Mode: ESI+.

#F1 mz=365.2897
333.169 Th / 277
315.196 Th / 247
287.164 Th / 299
273.149 Th / 477
269.154 Th / 250
255.139 Th / 279
245.154 Th / 302
241.122 Th / 240
231.138 Th / 298
227.143 Th / 299
213.127 Th / 375
199.113 Th / 270
187.112 Th / 264
185.133 Th / 393 <C14H17+>
175.112 Th / 229 <C12H15O+>
173.132 Th / 241
171.117 Th / 381 <C13H15+>
161.096 Th / 249 <C11H13O+>
159.117 Th / 340 <C12H15+>
157.101 Th / 318 <C12H13+>
149.096 Th / 305 <C10H13O+>
147.117 Th / 296 <C11H15+>
145.101 Th / 363 <C11H13+>
143.086 Th / 238 <C11H11+>
133.102 Th / 365 <C10H13+>
133.086 Th / 476 <C6H13O3+>
131.086 Th / 228 <C10H11+>
123.081 Th / 238 <C8H11O+>
121.102 Th / 379 <C9H13+>
119.086 Th / 341 <C9H11+>
109.101 Th / 252 <C8H13+>
107.086 Th / 471 <C8H11+>
105.070 Th / 240 <C8H9+>
95.086 Th / 300 <C7H11+>
93.070 Th / 279 <C7H9+>
89.060 Th / 1000 <C4H9O2+>
Result: Likely formula C19H40O6 ([M+H]+, ion C19H41O6+). This scan alone may not settle the call. (p = 0.85). RT = 10.0 min

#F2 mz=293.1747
293.176 Th / 35 <C17H25O4+ precursor>
237.112 Th / 1000 <C13H17O4+ (C4H8 lost)>
219.102 Th / 88 <C13H15O3+ (C4H10O lost)>
209.117 Th / 455 <C12H17O3+ (C5H8O lost)>
195.102 Th / 54 <C11H15O3+ (C6H10O lost)>
191.107 Th / 83 <C12H15O2+>
181.122 Th / 27
181.050 Th / 364 <C9H9O4+>
163.039 Th / 49 <C9H7O3+>
153.055 Th / 146 <C8H9O3+>
139.039 Th / 24
135.044 Th / 24
125.060 Th / 28
111.081 Th / 21
111.044 Th / 88 <C6H7O2+>
Result: Likely formula C17H24O4 ([M+H]+, ion C17H25O4+). (p = 0.84). RT = 10.0 min

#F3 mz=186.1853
186.185 Th / 1000 <C11H24NO+ precursor>
168.066 Th / 52
144.066 Th / 98
138.055 Th / 60
126.091 Th / 32
126.055 Th / 145
116.963 Th / 30
116.107 Th / 497 <C6H14NO+ (C5H10 lost)>
98.060 Th / 34
88.076 Th / 32 <C4H10NO+ (C7H14 lost)>
84.960 Th / 35
84.045 Th / 40
Result: [M+H]+ of C11H23NO; a weak lead is N-pentylhexanamide, CCCCCNC(=O)CCCCC or something close to it. (p = 0.50). RT = 9.8 min.
Ranked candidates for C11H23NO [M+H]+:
N-[(2S)-2-methylbutyl]hexanamide, CCCCCC(=O)NCC(C)CC: 0.20
N-pentylhexanamide, CCCCCNC(=O)CCCCC: 0.08
CCC(C)CNC(=O)C(C)C(C)C (in silico): 0.07
3-methyl-N-(2-methylbutyl)pentanamide, CCC(C)CNC(=O)CC(C)CC: 0.05
not listed: 0.60

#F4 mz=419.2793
419.280 Th / 840 <C25H39O5+ precursor>
387.178 Th / 795
327.159 Th / 924
299.165 Th / 705
281.154 Th / 881
267.138 Th / 706
239.144 Th / 619
229.123 Th / 659 <C15H17O2+>
225.128 Th / 635 <C16H17O+>
209.118 Th / 706 <C12H17O3+>
197.133 Th / 616 <C15H17+>
187.112 Th / 602 <C13H15O+>
183.117 Th / 732 <C14H15+>
177.091 Th / 640 <C11H13O2+>
171.117 Th / 755 <C13H15+>
169.102 Th / 607 <C13H13+>
161.096 Th / 747 <C11H13O+>
159.117 Th / 751 <C12H15+>
159.081 Th / 616 <C11H11O+>
157.102 Th / 597 <C12H13+>
149.096 Th / 673 <C10H13O+>
145.102 Th / 724 <C11H13+>
135.081 Th / 672 <C9H11O+>
133.101 Th / 730 <C10H13+>
123.081 Th / 614 <C8H11O+>
121.102 Th / 742 <C9H13+>
119.086 Th / 791 <C9H11+>
109.102 Th / 825 <C8H13+>
109.065 Th / 632 <C7H9O+>
107.086 Th / 1000 <C8H11+>
105.070 Th / 662 <C8H9+>
95.086 Th / 764 <C7H11+>
95.050 Th / 736 <C6H7O+>
93.071 Th / 793 <C7H9+>
85.065 Th / 618 <C5H9O+>
81.071 Th / 725 <C6H9+>
Result: Likely formula C25H38O5 ([M+H]+, ion C25H39O5+). (p = 0.71). RT = 10.1 min.
Ranked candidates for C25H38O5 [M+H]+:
Asperophiobolin J, CC(C=CC(O)C(C)(C)O)C1CCC2(C)CC3C(C(=O)CC3(C)O)C(C=O)=CCC12: 0.14
not listed: 0.86

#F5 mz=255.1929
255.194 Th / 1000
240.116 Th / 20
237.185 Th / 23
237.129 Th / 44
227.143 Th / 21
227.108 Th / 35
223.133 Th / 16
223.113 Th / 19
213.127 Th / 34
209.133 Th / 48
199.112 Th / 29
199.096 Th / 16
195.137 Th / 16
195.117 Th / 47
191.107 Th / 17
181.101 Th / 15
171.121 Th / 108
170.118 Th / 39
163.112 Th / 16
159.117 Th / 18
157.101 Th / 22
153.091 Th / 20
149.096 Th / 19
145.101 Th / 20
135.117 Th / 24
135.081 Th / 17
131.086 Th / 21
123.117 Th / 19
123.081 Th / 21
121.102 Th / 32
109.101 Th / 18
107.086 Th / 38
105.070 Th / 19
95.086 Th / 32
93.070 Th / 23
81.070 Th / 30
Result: Unknown. RT = 10.0 min

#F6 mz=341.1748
341.174 Th / 1000 <C21H25O4+ precursor>
326.151 Th / 144
323.203 Th / 174
323.163 Th / 185
309.148 Th / 226
281.154 Th / 337 <C19H21O2+ (C2H4O2 lost)>
281.119 Th / 149 <C18H17O3+ (C3H8O lost)>
267.142 Th / 448
254.131 Th / 154 <C17H18O2+•>
253.107 Th / 231
235.095 Th / 521
225.128 Th / 161 <C16H17O+>
223.112 Th / 140 <C16H15O+>
221.134 Th / 159 <C17H17+>
217.123 Th / 142 <C14H17O2+>
207.102 Th / 479 <C12H15O3+>
193.086 Th / 236 <C11H13O3+>
189.091 Th / 140 <C12H13O2+>
185.133 Th / 145 <C14H17+>
171.117 Th / 179 <C13H15+>
165.091 Th / 151 <C10H13O2+>
161.096 Th / 157 <C11H13O+>
159.117 Th / 166 <C12H15+>
157.101 Th / 188 <C12H13+>
145.102 Th / 161 <C11H13+>
133.102 Th / 161 <C10H13+>
131.086 Th / 141 <C10H11+>
121.101 Th / 153 <C9H13+>
119.086 Th / 220 <C9H11+>
115.039 Th / 257 <C5H7O3+>
109.102 Th / 146 <C8H13+>
107.086 Th / 196 <C8H11+>
105.070 Th / 216 <C8H9+>
95.086 Th / 222 <C7H11+>
93.070 Th / 221 <C7H9+>
81.071 Th / 165 <C6H9+>
Result: The ion is C21H25O4+. (p = 0.98). RT = 9.9 min

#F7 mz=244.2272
244.227 Th / 753 <C14H30NO2+ precursor>
227.201 Th / 1000 <C14H27O2+ (NH3 lost)>
226.217 Th / 249 <C14H28NO+ (H2O lost)>
214.123 Th / 20
209.191 Th / 22
191.180 Th / 130 <C14H23+ (2 H2O + NH3 lost)>
187.099 Th / 31
183.174 Th / 92 <C12H23O+ (C2H7NO lost)>
165.164 Th / 31
151.148 Th / 78 <C11H19+ (C3H11NO2 lost)>
149.132 Th / 39
135.117 Th / 49
127.112 Th / 21
123.117 Th / 162 <C9H15+>
121.102 Th / 56 <C9H13+>
109.102 Th / 222 <C8H13+>
107.086 Th / 48 <C8H11+>
97.102 Th / 44 <C7H13+>
95.086 Th / 351 <C7H11+>
85.102 Th / 145 <C6H13+>
85.065 Th / 20
83.086 Th / 88 <C6H11+>
81.071 Th / 123 <C6H9+>
Result: [M+H]+ of C14H29NO2; probably N-lauroylethanolamine, CCCCCCCCCCCC(=O)NCCO or a near isomer. Class: Organonitrogen compounds. (p = 0.71). RT = 9.8 min

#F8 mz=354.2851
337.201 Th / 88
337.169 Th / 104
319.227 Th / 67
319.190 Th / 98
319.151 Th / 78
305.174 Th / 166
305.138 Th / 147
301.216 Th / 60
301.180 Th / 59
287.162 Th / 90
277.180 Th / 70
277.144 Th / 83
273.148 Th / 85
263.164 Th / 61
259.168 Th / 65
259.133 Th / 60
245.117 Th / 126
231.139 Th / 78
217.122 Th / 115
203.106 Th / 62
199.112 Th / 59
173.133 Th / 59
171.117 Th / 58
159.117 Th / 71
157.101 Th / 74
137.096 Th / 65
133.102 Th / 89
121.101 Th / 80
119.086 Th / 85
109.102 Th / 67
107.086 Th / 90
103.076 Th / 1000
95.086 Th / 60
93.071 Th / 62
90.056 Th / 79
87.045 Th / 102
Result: Small ions: 137.096 C9H13O+, 133.102 C10H13+, 121.101 C9H13+, 119.086 C9H11+, 109.102 C8H13+, 107.086 C8H11+, 103.076 C5H11O2+, 95.086 C7H11+, 93.071 C7H9+, 90.056 C3H8NO2+, 87.045 C4H7O2+. RT = 9.9 min

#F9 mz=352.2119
335.294 Th / 237
335.223 Th / 263
335.185 Th / 582
334.244 Th / 234
317.212 Th / 370
317.175 Th / 462
311.127 Th / 599
303.159 Th / 1000
299.201 Th / 211
289.180 Th / 206
285.149 Th / 846 <C18H21O3+ (CH9NO2 lost)>
275.165 Th / 761 <C17H23O3+ (C2H7NO2 lost)>
271.170 Th / 220 <C18H23O2+ (CH7NO3 lost)>
257.154 Th / 756 <C17H21O2+ (C2H9NO3 lost)>
243.175 Th / 220 <C17H23O+>
243.138 Th / 389 <C16H19O2+>
231.174 Th / 335
229.159 Th / 239 <C16H21O+>
229.123 Th / 208
215.143 Th / 221 <C15H19O+>
201.128 Th / 210 <C14H17O+>
197.133 Th / 215
187.149 Th / 203 <C14H19+>
173.133 Th / 286 <C13H17+>
173.097 Th / 196 <C12H13O+>
159.116 Th / 282
157.101 Th / 210 <C12H13+>
142.939 Th / 247
133.101 Th / 229 <C10H13+>
123.118 Th / 218 <C9H15+>
121.101 Th / 251 <C9H13+>
119.086 Th / 276 <C9H11+>
109.102 Th / 364 <C8H13+>
107.086 Th / 270 <C8H11+>
95.086 Th / 415 <C7H11+>
81.071 Th / 357 <C6H9+>
Result: Likely formula C19H26O5 ([M+NH4]+, ion C19H30NO5+). (p = 0.95). RT = 9.9 min

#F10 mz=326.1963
309.143 Th / 94
291.196 Th / 240
277.143 Th / 172
273.183 Th / 117
266.125 Th / 124
249.186 Th / 245 <C16H25O2+ (CH3NO3 lost)>
249.149 Th / 264 <C15H21O3+ (C2H7NO2 lost)>
249.123 Th / 206
245.118 Th / 94 <C15H17O3+ (C2H11NO2 lost)>
238.131 Th / 119
231.138 Th / 135 <C15H19O2+ (C2H9NO3 lost)>
217.123 Th / 183 <C14H17O2+>
207.102 Th / 517 <C12H15O3+>
189.128 Th / 123 <C13H17O+>
179.107 Th / 354 <C11H15O2+>
177.055 Th / 105 <C10H9O3+>
175.112 Th / 93 <C12H15O+>
171.117 Th / 147 <C13H15+>
165.091 Th / 1000 <C10H13O2+>
161.096 Th / 121 <C11H13O+>
159.117 Th / 110 <C12H15+>
157.101 Th / 114 <C12H13+>
149.133 Th / 110 <C11H17+>
147.117 Th / 109 <C11H15+>
135.117 Th / 112 <C10H15+>
135.081 Th / 99 <C9H11O+>
133.102 Th / 141 <C10H13+>
127.075 Th / 110 <C7H11O2+>
123.081 Th / 110 <C8H11O+>
119.086 Th / 185 <C9H11+>
111.081 Th / 144 <C7H11O+>
105.070 Th / 121 <C8H9+>
95.086 Th / 146 <C7H11+>
95.050 Th / 101 <C6H7O+>
93.071 Th / 115 <C7H9+>
81.071 Th / 91 <C6H9+>
Result: Likely formula C17H24O5 ([M+NH4]+, ion C17H28NO5+). (p = 0.85). RT = 9.8 min

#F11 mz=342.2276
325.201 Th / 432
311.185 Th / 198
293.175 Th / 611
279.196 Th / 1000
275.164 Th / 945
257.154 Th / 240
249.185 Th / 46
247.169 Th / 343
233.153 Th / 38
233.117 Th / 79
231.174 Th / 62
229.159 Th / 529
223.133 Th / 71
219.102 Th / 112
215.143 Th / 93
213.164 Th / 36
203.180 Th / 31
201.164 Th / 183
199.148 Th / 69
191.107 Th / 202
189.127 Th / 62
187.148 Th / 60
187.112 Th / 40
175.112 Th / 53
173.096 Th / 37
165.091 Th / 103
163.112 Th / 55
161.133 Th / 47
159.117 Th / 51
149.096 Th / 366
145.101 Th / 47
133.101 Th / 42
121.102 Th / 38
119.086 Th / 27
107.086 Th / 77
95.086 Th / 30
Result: Likely formula C18H28O5 ([M+NH4]+, ion C18H32NO5+). RT = 10.0 min

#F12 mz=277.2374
151.097 Th / 244 <C6H15O4+ (*OCCOCCOCCO)>
133.086 Th / 187
107.071 Th / 42 <C4H11O3+ (*OCCOCCO)>
89.060 Th / 1000
85.102 Th / 234 <C6H13+ (*CCCCCC)>
Result: Likely 2-[2-(2-nonoxyethoxy)ethoxy]ethanol, CCCCCCCCCOCCOCCOCCO (C15H32O4, [M+H]+). Class: Organooxygen compounds. (p = 0.74). RT = 10.0 min.
Ranked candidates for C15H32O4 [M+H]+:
2-[2-(2-nonoxyethoxy)ethoxy]ethanol, CCCCCCCCCOCCOCCOCCO: 0.74
2-[2-[2-(2-methyloctoxy)ethoxy]ethoxy]ethanol, CCCCCCC(C)COCCOCCOCCO: 0.03
not listed: 0.23

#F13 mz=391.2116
391.216 Th / 116 <C22H31O6+ precursor>
359.186 Th / 102 <C21H27O5+ (CH4O lost)>
341.175 Th / 88 <C21H25O4+ (CH6O2 lost)>
331.191 Th / 53 <C20H27O4+ (C2H4O2 lost)>
313.180 Th / 91
299.165 Th / 98 <C19H23O3+ (C3H8O3 lost)>
285.150 Th / 64 <C18H21O3+>
281.155 Th / 99 <C19H21O2+>
271.169 Th / 55
267.138 Th / 57
257.153 Th / 57
253.160 Th / 60 <C18H21O+>
239.144 Th / 58 <C17H19O+>
229.122 Th / 53
225.127 Th / 59
215.107 Th / 56 <C14H15O2+>
211.148 Th / 72 <C16H19+>
197.132 Th / 79 <C15H17+>
185.133 Th / 60 <C14H17+>
183.117 Th / 71 <C14H15+>
173.097 Th / 55 <C12H13O+>
171.117 Th / 66 <C13H15+>
169.101 Th / 61
167.034 Th / 58 <C8H7O4+>
159.117 Th / 55 <C12H15+>
157.102 Th / 76 <C12H13+>
149.024 Th / 1000 <C8H5O3+>
145.102 Th / 62 <C11H13+>
135.081 Th / 56 <C9H11O+>
133.101 Th / 89 <C10H13+>
131.085 Th / 62 <C10H11+>
121.101 Th / 56 <C9H13+>
119.086 Th / 83 <C9H11+>
107.086 Th / 74 <C8H11+>
105.071 Th / 63 <C8H9+>
95.086 Th / 101 <C7H11+>
Result: Likely formula C22H30O6 ([M+H]+, ion C22H31O6+). (p = 0.86). RT = 10.0 min

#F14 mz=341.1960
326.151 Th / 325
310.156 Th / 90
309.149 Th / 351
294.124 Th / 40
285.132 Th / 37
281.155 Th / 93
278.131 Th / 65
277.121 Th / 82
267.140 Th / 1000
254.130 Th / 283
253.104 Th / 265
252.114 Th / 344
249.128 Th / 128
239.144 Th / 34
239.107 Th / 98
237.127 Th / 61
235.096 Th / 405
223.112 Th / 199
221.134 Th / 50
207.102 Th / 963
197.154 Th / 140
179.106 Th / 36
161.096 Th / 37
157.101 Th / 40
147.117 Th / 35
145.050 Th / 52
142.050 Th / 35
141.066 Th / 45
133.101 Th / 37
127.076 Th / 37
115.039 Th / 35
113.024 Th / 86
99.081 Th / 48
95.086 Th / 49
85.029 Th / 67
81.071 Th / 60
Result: The ion is C18H29O6+. This scan alone may not settle the call. RT = 9.9 min

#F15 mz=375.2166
375.217 Th / 1000 <C22H31O5+ precursor>
357.207 Th / 622 <C22H29O4+ (H2O lost)>
343.191 Th / 743 <C21H27O4+ (CH4O lost)>
343.154 Th / 882
315.196 Th / 696 <C20H27O3+ (C2H4O2 lost)>
315.159 Th / 823
301.181 Th / 421 <C19H25O3+ (C3H6O2 lost)>
301.143 Th / 424
297.185 Th / 587 <C20H25O2+ (C2H6O3 lost)>
283.170 Th / 754 <C19H23O2+ (C3H8O3 lost)>
283.133 Th / 752
269.154 Th / 417 <C18H21O2+>
255.138 Th / 812 <C17H19O2+>
241.158 Th / 514
241.122 Th / 693 <C16H17O2+>
237.165 Th / 414 <C18H21+>
227.142 Th / 523
223.113 Th / 494
217.123 Th / 730 <C14H17O2+>
213.128 Th / 490 <C15H17O+>
209.134 Th / 501 <C16H17+>
195.117 Th / 544 <C15H15+>
187.112 Th / 503 <C13H15O+>
171.117 Th / 423 <C13H15+>
161.096 Th / 413 <C11H13O+>
159.118 Th / 521 <C12H15+>
157.101 Th / 590 <C12H13+>
145.101 Th / 616 <C11H13+>
133.102 Th / 482 <C10H13+>
123.081 Th / 466 <C8H11O+>
121.102 Th / 434 <C9H13+>
119.086 Th / 624 <C9H11+>
107.086 Th / 698 <C8H11+>
105.070 Th / 443 <C8H9+>
95.086 Th / 500 <C7H11+>
81.070 Th / 488 <C6H9+>
Result: The ion is C22H31O5+. (p = 1.00). RT = 10.0 min

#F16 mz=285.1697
267.157 Th / 464
252.987 Th / 383
243.138 Th / 371
239.144 Th / 483
225.167 Th / 433
225.128 Th / 1000
225.091 Th / 420
211.149 Th / 380
211.133 Th / 525 <C12H19O3+ (C3H6O2 lost)>
211.112 Th / 716
197.154 Th / 366 <C12H21O2+ (C3H4O3 lost)>
197.133 Th / 558
189.163 Th / 482
183.117 Th / 711 <C14H15+>
179.143 Th / 709 <C12H19O+>
171.117 Th / 413 <C13H15+>
169.101 Th / 471 <C13H13+>
169.086 Th / 878 <C9H13O3+>
167.107 Th / 857 <C10H15O2+>
157.102 Th / 517 <C12H13+>
151.076 Th / 419 <C9H11O2+>
145.102 Th / 356 <C11H13+>
143.086 Th / 346 <C11H11+>
141.091 Th / 384 <C8H13O2+>
133.101 Th / 492 <C10H13+>
123.117 Th / 403 <C9H15+>
123.081 Th / 366 <C8H11O+>
121.102 Th / 455 <C9H13+>
119.086 Th / 569 <C9H11+>
111.081 Th / 457 <C7H11O+>
109.102 Th / 532 <C8H13+>
109.065 Th / 434 <C7H9O+>
107.086 Th / 480 <C8H11+>
105.070 Th / 400 <C8H9+>
95.086 Th / 591 <C7H11+>
81.071 Th / 587 <C6H9+>
Result: Likely formula C15H24O5 ([M+H]+, ion C15H25O5+). (p = 0.90). RT = 9.9 min

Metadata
Source given for the study: environmental samples
Mass spectrometer: Q Exactive
Preparation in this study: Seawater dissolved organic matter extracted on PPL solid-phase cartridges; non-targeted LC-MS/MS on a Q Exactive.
Extract: PPL solid-phase extraction
Setting: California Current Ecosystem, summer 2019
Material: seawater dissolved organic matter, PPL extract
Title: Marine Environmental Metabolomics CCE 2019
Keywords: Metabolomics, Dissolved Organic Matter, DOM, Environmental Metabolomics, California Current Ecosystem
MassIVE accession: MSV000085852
